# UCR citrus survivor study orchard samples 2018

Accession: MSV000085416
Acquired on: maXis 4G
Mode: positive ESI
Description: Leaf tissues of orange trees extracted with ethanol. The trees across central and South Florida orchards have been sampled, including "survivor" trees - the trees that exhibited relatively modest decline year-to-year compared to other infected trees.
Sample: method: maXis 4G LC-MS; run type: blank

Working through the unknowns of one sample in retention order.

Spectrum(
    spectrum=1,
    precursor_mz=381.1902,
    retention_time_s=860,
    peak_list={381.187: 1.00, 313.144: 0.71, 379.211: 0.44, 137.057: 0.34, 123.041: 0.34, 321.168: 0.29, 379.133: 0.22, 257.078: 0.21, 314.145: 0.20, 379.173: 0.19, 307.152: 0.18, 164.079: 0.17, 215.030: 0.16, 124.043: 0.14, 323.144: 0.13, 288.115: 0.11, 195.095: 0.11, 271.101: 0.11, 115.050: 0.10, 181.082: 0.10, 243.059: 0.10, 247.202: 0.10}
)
Precursor loses C2H4O2 to 321.168. By mass alone: 115.050 C4H7N2O2+.

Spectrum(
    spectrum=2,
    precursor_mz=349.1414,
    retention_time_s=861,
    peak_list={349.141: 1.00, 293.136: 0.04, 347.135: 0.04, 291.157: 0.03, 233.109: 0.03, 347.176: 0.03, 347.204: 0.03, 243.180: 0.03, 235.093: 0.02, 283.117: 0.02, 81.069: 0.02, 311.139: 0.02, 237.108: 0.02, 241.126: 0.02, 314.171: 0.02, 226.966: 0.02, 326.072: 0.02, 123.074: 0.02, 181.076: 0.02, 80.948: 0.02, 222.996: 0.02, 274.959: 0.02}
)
Best ion formula, uncertain: C20H22NaO4+. This ion alone may not settle the call.

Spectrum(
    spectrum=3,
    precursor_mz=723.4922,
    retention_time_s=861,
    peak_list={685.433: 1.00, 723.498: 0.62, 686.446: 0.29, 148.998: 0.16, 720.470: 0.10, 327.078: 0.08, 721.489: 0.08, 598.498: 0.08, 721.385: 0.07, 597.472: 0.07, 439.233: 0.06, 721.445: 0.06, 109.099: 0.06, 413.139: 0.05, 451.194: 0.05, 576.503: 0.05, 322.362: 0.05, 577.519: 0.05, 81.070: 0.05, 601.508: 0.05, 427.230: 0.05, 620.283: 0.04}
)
Best ion formula, uncertain: C41H72O8P+. A better scan would help confirm this. Much of the strong signal is not assigned to this ion.

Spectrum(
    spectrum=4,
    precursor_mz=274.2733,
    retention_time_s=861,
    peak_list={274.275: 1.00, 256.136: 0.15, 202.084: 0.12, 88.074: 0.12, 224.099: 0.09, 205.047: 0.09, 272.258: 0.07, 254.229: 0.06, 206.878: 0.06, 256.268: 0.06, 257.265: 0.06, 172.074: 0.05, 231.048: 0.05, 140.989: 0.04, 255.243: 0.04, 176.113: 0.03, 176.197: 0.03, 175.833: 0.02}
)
Best ion formula, uncertain: C16H36NO2+. A better scan would help confirm this.

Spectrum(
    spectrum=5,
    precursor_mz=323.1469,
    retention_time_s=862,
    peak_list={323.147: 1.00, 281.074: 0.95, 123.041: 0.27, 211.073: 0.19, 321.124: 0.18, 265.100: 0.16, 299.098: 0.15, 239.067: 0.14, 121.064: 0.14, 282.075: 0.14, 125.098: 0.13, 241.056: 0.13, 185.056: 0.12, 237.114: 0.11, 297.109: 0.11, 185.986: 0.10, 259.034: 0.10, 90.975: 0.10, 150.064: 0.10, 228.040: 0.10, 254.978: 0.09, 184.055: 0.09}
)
Best ion formula, uncertain: C15H24NaO6+. A better scan would help confirm this.

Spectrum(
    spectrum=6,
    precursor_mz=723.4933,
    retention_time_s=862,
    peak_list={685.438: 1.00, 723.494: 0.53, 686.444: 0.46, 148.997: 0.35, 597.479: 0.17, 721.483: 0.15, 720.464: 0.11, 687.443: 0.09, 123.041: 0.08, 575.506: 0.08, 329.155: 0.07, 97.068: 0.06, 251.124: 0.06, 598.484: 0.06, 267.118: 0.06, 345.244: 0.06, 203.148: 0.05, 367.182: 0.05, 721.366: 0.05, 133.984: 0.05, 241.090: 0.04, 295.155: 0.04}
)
Best ion formula, uncertain: C39H73NaO8P+. Much of the strong signal is not assigned to this ion.

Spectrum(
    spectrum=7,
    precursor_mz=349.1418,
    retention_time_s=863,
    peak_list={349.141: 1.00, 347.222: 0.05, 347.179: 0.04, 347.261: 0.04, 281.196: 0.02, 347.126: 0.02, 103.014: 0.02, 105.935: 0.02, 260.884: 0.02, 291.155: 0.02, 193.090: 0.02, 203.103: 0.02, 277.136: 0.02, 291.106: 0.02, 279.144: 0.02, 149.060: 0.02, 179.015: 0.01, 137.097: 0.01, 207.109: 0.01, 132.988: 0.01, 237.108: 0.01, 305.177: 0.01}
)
Best ion formula, uncertain: C20H22NaO4+. This ion alone may not settle the call.

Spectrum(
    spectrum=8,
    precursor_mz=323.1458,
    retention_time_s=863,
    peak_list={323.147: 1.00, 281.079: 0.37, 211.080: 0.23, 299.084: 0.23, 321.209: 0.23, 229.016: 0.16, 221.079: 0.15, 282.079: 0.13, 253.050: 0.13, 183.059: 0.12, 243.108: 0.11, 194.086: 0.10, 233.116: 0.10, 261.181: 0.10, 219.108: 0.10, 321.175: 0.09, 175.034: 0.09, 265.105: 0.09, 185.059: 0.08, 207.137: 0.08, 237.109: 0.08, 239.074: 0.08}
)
Best ion formula, uncertain: C15H24NaO6+. A better scan would help confirm this. Much of the strong signal is not assigned to this ion.

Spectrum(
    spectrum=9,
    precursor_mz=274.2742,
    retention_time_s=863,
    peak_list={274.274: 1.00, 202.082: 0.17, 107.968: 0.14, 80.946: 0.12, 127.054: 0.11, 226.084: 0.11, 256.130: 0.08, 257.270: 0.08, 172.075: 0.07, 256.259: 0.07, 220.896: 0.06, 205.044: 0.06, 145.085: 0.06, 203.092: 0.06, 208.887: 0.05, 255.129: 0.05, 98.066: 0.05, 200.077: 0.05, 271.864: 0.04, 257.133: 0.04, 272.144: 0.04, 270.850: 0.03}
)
Best ion formula, uncertain: C16H36NO2+.

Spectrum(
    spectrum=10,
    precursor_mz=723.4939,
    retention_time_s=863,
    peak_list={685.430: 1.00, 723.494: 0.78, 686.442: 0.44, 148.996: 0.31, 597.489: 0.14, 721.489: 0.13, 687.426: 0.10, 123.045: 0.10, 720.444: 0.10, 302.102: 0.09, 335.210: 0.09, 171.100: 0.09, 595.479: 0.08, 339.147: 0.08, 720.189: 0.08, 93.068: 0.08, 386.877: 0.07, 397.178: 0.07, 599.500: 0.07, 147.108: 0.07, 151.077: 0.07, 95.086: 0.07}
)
Best ion formula, uncertain: C39H73NaO8P+. Much of the strong signal is not assigned to this ion.

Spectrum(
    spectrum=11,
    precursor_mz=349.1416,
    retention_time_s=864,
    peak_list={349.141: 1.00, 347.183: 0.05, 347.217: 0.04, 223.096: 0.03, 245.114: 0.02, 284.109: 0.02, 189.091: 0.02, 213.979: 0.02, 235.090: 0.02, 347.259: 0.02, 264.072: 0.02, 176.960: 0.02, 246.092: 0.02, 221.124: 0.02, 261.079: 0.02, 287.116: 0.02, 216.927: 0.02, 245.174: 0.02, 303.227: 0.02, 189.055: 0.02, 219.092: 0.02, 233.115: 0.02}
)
Best ion formula, uncertain: C20H22NaO4+. This ion alone may not settle the call.

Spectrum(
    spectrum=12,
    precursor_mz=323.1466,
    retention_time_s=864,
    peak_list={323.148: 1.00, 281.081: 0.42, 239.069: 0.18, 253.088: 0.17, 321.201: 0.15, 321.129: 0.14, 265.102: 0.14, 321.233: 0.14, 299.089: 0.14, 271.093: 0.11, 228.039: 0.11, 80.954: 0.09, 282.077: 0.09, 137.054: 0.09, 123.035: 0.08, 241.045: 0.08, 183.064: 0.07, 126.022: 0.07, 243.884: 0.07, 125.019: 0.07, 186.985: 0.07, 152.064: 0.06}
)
Best ion formula, uncertain: C15H24NaO6+. A better scan would help confirm this.

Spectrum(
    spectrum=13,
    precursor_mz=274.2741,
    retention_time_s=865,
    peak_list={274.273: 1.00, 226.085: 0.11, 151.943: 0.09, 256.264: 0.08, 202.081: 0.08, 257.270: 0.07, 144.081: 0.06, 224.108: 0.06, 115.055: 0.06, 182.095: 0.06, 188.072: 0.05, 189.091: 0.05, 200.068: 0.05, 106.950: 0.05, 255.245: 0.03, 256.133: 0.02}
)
Best ion formula, uncertain: C16H36NO2+.

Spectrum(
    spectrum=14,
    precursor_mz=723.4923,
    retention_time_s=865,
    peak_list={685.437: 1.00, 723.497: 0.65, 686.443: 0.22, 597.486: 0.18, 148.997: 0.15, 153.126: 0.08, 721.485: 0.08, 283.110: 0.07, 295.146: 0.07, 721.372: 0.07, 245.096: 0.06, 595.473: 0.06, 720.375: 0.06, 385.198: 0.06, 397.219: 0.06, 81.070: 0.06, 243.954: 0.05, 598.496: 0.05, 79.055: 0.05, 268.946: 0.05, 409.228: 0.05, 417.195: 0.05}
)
Best ion formula, uncertain: C39H73NaO8P+. A better scan would help confirm this. Much of the strong signal is not assigned to this ion.

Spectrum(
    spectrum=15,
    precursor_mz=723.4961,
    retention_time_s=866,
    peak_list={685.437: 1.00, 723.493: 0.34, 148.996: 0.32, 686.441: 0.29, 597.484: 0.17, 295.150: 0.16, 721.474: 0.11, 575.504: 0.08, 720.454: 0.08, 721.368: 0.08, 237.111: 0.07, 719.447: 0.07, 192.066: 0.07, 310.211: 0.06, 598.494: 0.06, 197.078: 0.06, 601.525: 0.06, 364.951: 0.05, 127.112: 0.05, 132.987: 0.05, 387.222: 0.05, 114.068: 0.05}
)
Best ion formula, uncertain: C39H73NaO8P+. A better scan would help confirm this. Much of the strong signal is not assigned to this ion.

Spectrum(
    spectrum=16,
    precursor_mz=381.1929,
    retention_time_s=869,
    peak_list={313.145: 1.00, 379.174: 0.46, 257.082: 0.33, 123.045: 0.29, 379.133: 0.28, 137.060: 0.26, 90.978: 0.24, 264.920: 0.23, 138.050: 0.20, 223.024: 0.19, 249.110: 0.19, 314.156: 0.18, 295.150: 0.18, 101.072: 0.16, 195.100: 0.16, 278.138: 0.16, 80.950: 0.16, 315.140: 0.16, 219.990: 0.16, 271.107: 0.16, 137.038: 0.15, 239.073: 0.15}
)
By mass alone: 137.060 C8H9O2+, 101.072 C4H9N2O+.

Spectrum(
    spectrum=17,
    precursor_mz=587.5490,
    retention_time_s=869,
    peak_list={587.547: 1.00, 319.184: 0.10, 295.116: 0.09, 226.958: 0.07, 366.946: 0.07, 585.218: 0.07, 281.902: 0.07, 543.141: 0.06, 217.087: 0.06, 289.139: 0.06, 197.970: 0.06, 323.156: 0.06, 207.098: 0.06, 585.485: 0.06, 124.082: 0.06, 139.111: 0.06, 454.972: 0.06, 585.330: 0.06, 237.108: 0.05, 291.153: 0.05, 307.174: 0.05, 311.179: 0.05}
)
Best ion formula, uncertain: C36H72N2NaO2+. This ion alone may not settle the call.

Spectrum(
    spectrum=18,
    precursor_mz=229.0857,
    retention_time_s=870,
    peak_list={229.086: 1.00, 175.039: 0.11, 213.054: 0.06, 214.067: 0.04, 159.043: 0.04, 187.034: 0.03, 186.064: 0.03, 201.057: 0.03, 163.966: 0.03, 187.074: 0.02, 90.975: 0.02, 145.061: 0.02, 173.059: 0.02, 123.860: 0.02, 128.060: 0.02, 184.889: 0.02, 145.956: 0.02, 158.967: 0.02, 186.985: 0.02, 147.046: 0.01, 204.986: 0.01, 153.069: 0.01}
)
Ion formula C14H13O3+; adduct and structure open.

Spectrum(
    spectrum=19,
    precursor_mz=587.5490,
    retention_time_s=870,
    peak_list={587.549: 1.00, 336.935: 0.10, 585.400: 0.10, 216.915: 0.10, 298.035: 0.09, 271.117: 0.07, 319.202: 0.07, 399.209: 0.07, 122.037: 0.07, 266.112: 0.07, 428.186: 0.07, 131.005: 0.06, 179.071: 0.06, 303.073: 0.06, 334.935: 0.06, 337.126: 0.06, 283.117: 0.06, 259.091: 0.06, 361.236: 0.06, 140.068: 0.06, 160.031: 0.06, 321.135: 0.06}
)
Best ion formula, uncertain: C36H72N2NaO2+. This ion alone may not settle the call.

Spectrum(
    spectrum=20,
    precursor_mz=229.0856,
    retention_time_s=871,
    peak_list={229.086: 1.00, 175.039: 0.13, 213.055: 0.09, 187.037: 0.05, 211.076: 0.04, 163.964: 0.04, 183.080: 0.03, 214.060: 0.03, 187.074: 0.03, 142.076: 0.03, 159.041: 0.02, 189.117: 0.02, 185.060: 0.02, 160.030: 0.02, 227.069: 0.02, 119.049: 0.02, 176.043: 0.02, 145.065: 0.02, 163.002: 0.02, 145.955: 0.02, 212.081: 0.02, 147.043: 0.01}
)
Ion formula C14H13O3+; adduct and structure open.

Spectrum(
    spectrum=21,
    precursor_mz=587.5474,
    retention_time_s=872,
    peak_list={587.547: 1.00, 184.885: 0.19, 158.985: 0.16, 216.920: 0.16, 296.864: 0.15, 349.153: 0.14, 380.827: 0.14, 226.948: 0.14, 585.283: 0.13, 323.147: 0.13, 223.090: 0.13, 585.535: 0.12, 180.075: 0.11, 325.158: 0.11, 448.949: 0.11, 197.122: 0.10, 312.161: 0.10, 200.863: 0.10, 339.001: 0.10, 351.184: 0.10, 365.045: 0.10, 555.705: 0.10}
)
Ion formula C36H72N2NaO2+; adduct and structure open. This ion alone may not settle the call. Much of the strong signal is not assigned to this ion.

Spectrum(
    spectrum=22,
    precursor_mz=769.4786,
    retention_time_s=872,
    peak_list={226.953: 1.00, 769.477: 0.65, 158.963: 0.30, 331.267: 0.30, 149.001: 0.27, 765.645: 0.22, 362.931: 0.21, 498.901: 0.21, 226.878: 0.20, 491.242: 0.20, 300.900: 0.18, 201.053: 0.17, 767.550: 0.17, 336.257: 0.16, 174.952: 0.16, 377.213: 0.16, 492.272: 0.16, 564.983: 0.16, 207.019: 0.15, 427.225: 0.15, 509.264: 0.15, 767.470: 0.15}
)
Not annotated.
